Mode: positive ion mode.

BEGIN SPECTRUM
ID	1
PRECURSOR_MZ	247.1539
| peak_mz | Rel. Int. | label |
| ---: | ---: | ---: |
| 89.0233 | 999 | C3H5O3+ |
| 90.0267 | 222 |  |
| 99.0075 | 155 | C4H3O3+ |
| 117.0184 | 209 | C4H5O4+ |
| 135.0281 | 271 | C4H7O5+ |
| 145.0848 | 400 | C7H13O3+ |
| 146.0927 | 173 |  |
| 173.0799 | 728 | C8H13O4+ |
| 191.0944 | 302 |  |
| 211.1565 | 151 |  |
END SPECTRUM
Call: [M+H]+ of C12H22O5, probably dibutyl (s)-malate, CCCCOC(=O)CC(O)C(=O)OCCCC. (p = 0.72). Observed at 4.8 min.
Candidates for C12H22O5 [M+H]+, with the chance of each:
- dibutyl (s)-malate, CCCCOC(=O)CC(O)C(=O)OCCCC (72%)
- none of these (28%)

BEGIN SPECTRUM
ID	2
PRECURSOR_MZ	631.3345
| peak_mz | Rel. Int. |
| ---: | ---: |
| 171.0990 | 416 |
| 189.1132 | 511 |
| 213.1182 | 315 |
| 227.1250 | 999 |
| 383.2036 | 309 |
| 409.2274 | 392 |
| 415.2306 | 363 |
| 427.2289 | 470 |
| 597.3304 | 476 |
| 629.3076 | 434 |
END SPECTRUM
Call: No confident formula. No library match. Observed at 4.9 min.

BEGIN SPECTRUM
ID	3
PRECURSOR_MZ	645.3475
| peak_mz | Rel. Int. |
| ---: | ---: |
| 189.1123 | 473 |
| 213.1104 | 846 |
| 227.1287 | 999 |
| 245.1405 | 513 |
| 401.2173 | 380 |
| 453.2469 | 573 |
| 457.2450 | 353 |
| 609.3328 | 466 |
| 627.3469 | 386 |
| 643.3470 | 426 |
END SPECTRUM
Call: Neutral losses: 2 H2O to 609.3328. No confident formula. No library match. Observed at 5.1 min.

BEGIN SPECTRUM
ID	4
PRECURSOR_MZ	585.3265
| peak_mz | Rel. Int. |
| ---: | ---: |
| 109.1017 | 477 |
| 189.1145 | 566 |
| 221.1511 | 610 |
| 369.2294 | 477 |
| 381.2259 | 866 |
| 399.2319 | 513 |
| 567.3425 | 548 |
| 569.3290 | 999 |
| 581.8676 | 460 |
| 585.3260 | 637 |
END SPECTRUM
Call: Ion formula probably C30H49O11+. This ion alone may not settle the call. Observed at 5.2 min.

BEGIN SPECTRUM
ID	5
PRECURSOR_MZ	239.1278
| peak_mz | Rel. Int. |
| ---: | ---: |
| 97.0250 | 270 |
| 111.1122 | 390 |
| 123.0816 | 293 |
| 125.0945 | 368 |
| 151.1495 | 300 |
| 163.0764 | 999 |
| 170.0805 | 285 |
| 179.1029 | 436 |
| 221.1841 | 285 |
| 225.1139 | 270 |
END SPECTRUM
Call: Ion formula probably C13H19O4+. Much of the strong signal is not assigned to this ion. Observed at 5.5 min.

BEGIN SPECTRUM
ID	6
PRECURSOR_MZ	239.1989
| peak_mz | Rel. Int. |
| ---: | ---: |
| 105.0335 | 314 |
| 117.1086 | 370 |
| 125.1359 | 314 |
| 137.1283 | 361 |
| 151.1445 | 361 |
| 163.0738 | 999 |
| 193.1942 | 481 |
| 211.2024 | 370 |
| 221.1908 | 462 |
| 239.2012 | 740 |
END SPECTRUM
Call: Ion formula probably C15H27O2+. A better scan would help confirm this. Much of the strong signal is not assigned to this ion. Observed at 5.6 min.

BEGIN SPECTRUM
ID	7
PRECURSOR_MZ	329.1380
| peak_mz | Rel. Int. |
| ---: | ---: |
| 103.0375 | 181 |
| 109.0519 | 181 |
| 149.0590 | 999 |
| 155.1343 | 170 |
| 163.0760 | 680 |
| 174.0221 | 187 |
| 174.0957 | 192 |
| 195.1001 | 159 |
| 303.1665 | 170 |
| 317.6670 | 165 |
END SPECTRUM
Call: Ion formula probably C19H21O5+. Much of the strong signal is not assigned to this ion. Observed at 5.7 min.

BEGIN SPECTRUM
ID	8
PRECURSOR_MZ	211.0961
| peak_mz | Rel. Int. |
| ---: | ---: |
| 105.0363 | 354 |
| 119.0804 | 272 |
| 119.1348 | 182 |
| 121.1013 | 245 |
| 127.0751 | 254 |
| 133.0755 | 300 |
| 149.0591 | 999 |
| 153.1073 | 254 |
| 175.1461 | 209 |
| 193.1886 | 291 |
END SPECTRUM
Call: Ion formula probably C11H15O4+. A better scan would help confirm this. Observed at 5.8 min.

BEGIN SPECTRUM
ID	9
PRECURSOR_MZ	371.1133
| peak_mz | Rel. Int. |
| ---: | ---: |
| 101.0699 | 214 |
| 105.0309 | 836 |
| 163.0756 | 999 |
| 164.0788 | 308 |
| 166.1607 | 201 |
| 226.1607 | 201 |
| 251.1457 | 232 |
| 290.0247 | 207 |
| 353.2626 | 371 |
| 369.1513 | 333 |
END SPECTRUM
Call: By mass alone: 166.1607 C11H20N+, 101.0699 C4H9N2O+. No confident formula. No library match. Observed at 6.1 min.

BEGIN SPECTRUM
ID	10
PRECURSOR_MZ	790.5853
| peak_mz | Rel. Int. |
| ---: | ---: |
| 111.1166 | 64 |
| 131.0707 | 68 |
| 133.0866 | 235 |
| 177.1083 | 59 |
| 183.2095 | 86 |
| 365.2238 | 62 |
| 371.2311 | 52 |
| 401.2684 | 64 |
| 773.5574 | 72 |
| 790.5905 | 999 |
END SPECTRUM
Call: Neutral losses: NH3 to 773.5574. By mass alone: 111.1166 C8H15+. No confident formula. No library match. Observed at 6.6 min.

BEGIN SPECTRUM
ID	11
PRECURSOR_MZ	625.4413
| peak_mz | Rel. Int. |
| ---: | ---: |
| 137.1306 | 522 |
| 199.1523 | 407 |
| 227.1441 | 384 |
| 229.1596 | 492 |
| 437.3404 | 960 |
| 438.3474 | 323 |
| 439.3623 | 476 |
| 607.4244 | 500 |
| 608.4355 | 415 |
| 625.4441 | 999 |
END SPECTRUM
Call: No confident formula. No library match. Observed at 7.2 min.

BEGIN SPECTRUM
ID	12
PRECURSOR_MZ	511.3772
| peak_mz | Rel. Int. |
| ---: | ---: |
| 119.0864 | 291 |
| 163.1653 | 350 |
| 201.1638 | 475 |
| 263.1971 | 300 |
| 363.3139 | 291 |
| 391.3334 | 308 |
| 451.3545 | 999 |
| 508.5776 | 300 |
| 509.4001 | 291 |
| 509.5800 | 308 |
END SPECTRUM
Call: Ion formula probably C33H51O4+. A better scan would help confirm this. Much of the strong signal is not assigned to this ion. Observed at 8.0 min.

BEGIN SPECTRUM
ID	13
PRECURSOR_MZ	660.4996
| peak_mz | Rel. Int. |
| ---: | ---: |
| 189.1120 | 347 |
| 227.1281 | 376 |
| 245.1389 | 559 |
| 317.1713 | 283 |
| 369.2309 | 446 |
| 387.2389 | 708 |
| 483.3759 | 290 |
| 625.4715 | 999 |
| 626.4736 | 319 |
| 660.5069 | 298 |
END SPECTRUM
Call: No confident formula. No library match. Observed at 8.3 min.

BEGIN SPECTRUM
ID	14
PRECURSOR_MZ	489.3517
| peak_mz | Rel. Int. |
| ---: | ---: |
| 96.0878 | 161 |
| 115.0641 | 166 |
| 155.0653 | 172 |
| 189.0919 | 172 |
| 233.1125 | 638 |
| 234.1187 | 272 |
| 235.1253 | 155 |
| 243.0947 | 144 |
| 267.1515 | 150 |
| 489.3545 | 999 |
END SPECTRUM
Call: Candidate ion formulas, none certain: C25H49N2O7+ (74% of fragment height). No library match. Observed at 8.3 min.

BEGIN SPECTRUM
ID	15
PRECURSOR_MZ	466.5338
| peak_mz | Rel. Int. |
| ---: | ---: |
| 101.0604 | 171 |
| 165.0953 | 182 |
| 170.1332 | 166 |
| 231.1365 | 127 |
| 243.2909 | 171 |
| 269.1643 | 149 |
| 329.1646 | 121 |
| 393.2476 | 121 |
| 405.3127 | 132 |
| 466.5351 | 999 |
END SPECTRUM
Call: Ion formula probably C32H68N+. A better scan would help confirm this. Much of the strong signal is not assigned to this ion. Observed at 8.5 min.

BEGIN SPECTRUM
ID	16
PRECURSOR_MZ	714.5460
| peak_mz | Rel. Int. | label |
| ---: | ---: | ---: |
| 173.1544 | 194 | C10H21O2+ |
| 250.2513 | 238 | C17H32N+ |
| 262.2529 | 999 | C18H32N+ |
| 272.2564 | 209 | C16H34NO2+ |
| 280.2642 | 201 | C18H34NO+ |
| 281.2716 | 212 |  |
| 516.4783 | 209 | C34H62NO2+ |
| 534.4873 | 494 | C34H64NO3+ |
| 696.5421 | 450 | C40H74NO8+ |
| 697.5439 | 245 |  |
END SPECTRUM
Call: Likely the lipid HexCer 34:2;O3 (C40H75NO9, [M+H]+). (p = 0.74). Observed at 8.6 min.

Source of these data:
Instrument: maXis
Sample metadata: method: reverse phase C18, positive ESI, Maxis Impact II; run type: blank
Dataset: Lululemon clothes study
Repository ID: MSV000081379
